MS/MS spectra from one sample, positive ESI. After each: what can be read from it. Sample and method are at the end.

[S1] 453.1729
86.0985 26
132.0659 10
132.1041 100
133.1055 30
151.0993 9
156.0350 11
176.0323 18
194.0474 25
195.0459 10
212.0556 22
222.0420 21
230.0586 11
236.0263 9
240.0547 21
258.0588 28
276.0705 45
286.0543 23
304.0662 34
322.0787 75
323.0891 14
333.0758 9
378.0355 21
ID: Small ions: 132.0659 C5H10NO3+, 86.0985 C5H12N+. Often a marker: 86.0985 (leucine or isoleucine immonium); isomers are possible. RT 33 s.

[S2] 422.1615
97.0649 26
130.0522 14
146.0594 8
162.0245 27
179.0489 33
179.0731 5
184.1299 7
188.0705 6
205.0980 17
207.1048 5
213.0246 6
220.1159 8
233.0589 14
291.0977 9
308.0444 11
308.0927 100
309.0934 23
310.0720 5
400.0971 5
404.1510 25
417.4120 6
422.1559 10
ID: Candidate ion formulas, none certain: C16H28N3O8S+, score 0.13. Precursor loses H2O to 404.1510. RT 95 s.

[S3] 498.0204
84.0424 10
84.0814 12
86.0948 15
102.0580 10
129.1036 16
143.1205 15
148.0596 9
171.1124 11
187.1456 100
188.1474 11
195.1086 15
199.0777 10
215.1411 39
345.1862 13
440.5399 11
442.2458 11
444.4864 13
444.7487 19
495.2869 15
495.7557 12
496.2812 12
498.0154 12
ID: Small ions: 143.1205 C7H15N2O+, 84.0814 C5H10N+. RT 102 s.

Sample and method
Organism or sample type: Mus musculus
Acquired on: Bruker impact HD (Q-TOF)
Sample metadata: time: embryonic day 17.5; material: fetal brain
Data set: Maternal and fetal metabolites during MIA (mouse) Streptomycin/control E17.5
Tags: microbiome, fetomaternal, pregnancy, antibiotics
